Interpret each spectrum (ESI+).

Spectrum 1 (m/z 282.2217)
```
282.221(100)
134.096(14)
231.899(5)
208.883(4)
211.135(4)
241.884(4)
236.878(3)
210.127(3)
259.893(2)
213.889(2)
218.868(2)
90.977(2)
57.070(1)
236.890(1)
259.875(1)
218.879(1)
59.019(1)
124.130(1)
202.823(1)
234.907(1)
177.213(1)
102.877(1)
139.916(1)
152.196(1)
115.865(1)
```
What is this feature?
Likely formula C20H27N ([M+H]+, ion C20H28N+). Observed at 6.6 min.

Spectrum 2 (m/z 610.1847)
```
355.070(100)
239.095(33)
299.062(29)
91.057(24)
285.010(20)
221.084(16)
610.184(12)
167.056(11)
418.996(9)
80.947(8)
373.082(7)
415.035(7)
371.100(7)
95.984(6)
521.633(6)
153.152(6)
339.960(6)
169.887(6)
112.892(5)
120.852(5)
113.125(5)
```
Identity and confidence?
Reads as siloxane background ion. Confidence 0.95. Observed at 6.7 min.

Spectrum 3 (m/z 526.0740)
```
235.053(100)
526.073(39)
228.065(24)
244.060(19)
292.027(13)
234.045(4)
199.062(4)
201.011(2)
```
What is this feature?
Candidate ion formulas, none certain: C26H17NNaO10+ 0.27. Observed at 6.7 min.

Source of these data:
Instrument: Orbitrap Fusion Lumos
Study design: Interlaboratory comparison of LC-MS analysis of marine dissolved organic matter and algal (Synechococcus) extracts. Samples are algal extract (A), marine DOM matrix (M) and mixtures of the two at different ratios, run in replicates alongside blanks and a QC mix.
Sample metadata: run type: pooled QC; method: positive mode, MS2, Orbitrap Fusion Lumos
Study: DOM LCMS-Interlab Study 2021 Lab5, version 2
